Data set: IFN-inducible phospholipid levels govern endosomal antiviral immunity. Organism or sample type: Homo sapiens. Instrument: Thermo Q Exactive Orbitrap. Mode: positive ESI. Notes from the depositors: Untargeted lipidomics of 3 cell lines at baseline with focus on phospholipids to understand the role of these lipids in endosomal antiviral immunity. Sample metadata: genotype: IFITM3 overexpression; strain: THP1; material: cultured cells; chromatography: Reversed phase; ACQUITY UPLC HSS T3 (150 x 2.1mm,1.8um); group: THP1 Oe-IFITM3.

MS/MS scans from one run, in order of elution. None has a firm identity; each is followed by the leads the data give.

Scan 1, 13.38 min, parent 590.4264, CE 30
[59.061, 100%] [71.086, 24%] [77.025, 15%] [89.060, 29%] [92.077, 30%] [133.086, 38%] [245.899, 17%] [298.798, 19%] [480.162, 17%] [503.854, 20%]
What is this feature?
Tentative composition C31H60NO9+. This scan alone may not settle the call. Some main peaks are unassigned, so the spectrum may be mixed.

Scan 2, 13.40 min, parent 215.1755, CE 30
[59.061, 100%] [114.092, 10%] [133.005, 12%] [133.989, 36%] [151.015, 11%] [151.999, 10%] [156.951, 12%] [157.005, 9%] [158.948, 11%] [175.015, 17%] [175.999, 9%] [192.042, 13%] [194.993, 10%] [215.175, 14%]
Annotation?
Tentative composition C11H23N2O2+. This scan alone may not settle the call. The spectrum may be mixed.

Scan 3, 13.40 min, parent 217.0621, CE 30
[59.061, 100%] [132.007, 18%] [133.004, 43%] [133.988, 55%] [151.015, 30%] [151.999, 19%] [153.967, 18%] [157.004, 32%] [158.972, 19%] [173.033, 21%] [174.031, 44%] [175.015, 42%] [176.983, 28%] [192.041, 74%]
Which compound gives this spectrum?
Mass differences fit C3H6 to 175.015.

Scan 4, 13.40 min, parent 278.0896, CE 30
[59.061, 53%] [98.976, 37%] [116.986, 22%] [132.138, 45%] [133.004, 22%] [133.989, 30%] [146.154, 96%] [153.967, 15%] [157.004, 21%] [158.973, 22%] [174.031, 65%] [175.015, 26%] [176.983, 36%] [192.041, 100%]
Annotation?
No confident match or formula.

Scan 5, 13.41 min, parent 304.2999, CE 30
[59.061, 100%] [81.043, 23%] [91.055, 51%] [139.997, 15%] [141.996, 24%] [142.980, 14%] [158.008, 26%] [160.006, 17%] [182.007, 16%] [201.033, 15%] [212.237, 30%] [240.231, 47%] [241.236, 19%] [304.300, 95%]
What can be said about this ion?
Tentative composition C21H38N+. This scan alone may not settle the call. Some main peaks are unassigned, so the spectrum may be mixed.

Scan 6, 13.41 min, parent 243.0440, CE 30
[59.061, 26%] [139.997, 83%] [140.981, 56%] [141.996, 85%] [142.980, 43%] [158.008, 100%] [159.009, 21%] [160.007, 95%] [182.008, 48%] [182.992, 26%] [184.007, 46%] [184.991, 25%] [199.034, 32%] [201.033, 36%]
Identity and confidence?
No confident match or formula. The spectrum may be mixed.

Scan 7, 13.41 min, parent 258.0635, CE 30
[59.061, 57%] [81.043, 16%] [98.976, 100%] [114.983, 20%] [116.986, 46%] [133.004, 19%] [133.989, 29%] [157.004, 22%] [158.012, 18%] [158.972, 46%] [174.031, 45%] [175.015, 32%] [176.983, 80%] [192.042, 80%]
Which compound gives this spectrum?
Reads as calcium adduct ion (CaC7H14N4O4+). The spectrum may be mixed.

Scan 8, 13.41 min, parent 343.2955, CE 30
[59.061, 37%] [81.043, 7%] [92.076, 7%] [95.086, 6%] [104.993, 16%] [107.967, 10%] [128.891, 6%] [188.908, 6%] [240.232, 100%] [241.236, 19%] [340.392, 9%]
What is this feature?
The ion is C19H39N2O3+.

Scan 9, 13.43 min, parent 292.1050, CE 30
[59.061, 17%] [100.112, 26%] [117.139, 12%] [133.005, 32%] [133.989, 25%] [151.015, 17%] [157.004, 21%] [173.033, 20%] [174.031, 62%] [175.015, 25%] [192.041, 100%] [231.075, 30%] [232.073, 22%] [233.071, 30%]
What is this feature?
By mass alone: 117.139 C6H17N2+, 100.112 C6H14N+.

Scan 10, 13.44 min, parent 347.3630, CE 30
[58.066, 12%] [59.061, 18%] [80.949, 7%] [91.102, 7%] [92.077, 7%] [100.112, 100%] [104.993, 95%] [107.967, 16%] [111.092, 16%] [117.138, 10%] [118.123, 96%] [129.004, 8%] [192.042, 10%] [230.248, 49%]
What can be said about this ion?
By mass alone: 118.123 C6H16NO+, 111.092 C6H11N2+, 100.112 C6H14N+.

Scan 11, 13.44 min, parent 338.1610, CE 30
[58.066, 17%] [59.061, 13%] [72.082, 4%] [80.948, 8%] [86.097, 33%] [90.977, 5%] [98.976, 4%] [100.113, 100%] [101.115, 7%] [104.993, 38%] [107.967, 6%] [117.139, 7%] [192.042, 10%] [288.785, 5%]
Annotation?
By mass alone: 117.139 C6H17N2+, 100.113 C6H14N+, 86.097 C5H12N+.

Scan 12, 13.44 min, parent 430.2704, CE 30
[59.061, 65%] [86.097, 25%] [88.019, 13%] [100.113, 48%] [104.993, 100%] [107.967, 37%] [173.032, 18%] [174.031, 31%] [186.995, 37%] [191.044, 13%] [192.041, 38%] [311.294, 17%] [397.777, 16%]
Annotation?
By mass alone: 100.113 C6H14N+, 86.097 C5H12N+.

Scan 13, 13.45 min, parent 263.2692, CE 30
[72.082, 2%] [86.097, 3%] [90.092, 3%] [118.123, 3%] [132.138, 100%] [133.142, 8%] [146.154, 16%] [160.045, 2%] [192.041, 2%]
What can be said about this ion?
Ion C14H35N2O2+, likely [2M+H]+ of C7H17NO; structure open. This ion alone may not settle the call.
Fragment ions: m/z 146.154 C8H20NO+ (loss of C6H15NO); m/z 132.138 C7H18NO+ (loss of C7H17NO)

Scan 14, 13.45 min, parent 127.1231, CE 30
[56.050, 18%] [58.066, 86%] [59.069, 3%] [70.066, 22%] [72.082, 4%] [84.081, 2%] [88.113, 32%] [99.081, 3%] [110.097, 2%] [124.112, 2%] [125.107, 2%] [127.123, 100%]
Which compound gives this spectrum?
Ion C7H15N2+, likely [M+H]+ of C7H14N2; structure open.
Fragment ions: m/z 127.123 C7H15N2+ (precursor); m/z 88.113 C5H14N+ (loss of C2HN); m/z 72.082 C4H10N+ (loss of C3H5N); m/z 70.066 C4H8N+ (loss of C3H7N); m/z 58.066 C3H8N+ (loss of C4H7N); m/z 56.050 C3H6N+ (loss of C4H9N)

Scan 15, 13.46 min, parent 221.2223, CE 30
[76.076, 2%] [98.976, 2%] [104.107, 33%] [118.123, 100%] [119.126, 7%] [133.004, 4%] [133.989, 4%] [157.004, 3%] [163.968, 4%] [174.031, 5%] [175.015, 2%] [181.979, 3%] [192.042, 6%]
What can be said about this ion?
By mass alone: 118.123 C6H16NO+, 104.107 C5H14NO+.

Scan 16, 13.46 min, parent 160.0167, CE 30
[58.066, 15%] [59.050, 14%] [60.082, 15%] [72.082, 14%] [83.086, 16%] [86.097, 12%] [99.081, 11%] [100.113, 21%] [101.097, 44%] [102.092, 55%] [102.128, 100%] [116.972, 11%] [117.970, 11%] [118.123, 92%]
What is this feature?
Mass differences fit C3H6 to 117.970.

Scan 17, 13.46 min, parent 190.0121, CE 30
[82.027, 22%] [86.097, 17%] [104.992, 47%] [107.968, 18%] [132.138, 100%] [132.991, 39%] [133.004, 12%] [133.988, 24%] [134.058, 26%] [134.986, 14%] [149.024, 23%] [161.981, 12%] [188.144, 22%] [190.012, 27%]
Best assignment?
Mass differences fit C2H4 to 161.981.

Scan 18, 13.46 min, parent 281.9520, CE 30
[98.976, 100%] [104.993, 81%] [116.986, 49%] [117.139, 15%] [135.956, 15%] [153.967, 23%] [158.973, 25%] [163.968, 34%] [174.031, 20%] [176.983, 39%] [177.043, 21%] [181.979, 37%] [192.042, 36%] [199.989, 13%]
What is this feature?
No confident match or formula.

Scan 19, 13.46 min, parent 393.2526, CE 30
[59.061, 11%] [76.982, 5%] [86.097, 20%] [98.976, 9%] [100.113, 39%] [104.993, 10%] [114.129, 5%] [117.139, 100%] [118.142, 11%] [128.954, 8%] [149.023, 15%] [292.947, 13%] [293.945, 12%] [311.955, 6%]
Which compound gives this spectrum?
Formula candidates: C25H33N2O2+, score 0.17. By mass alone: 117.139 C6H17N2+, 100.113 C6H14N+, 86.097 C5H12N+.

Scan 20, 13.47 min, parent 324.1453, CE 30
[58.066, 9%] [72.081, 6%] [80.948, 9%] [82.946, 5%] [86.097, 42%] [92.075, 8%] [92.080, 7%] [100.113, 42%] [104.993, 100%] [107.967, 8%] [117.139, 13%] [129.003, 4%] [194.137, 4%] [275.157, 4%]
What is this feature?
By mass alone: 117.139 C6H17N2+, 100.113 C6H14N+, 86.097 C5H12N+, 72.081 C4H10N+.

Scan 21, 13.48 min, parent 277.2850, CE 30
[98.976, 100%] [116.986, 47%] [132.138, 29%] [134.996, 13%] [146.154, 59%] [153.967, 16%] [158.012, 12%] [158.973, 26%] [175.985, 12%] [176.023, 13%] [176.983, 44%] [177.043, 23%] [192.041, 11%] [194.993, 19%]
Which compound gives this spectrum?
By mass alone: 146.154 C8H20NO+, 132.138 C7H18NO+.

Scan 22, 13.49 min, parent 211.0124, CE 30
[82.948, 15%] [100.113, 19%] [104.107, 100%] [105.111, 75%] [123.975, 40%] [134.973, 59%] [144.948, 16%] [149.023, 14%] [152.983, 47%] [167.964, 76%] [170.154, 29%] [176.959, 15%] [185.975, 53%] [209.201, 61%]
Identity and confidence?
No confident match or formula.

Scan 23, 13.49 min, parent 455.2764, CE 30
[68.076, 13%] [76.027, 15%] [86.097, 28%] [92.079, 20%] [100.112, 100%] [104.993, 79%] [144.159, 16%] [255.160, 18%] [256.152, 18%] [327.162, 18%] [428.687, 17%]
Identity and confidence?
By mass alone: 100.112 C6H14N+, 86.097 C5H12N+.

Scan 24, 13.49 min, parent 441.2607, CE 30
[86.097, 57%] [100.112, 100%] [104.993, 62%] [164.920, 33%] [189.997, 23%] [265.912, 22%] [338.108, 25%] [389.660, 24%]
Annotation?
By mass alone: 100.112 C6H14N+, 86.097 C5H12N+.

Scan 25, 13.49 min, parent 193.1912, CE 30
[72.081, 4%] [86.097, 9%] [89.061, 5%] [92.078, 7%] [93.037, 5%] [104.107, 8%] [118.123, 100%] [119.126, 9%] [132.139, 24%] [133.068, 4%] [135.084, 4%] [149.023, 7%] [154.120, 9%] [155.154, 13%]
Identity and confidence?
By mass alone: 132.139 C7H18NO+, 118.123 C6H16NO+, 104.107 C5H14NO+.

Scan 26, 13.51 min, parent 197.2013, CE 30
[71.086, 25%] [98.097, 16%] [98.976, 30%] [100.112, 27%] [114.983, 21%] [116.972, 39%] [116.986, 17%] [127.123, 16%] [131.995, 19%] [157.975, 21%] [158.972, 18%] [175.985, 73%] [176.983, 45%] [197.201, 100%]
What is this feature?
The ion is C12H25N2+. This scan alone may not settle the call. Some main peaks are unassigned, so the spectrum may be mixed.

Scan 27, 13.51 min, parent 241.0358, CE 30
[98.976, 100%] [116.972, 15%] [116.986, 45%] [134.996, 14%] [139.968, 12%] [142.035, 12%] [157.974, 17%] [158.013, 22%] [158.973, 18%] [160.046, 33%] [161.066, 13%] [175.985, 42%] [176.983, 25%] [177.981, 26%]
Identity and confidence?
Likely inorganic or metal-containing ion. This scan alone may not settle the call. The spectrum may be mixed.

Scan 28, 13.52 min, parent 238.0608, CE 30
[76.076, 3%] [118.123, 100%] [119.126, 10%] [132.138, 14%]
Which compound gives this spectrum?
Unknown. The spectrum may be mixed.

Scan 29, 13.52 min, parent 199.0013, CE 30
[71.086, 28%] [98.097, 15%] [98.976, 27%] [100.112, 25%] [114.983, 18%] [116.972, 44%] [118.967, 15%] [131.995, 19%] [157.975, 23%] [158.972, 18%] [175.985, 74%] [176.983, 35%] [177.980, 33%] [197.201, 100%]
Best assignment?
Unknown.
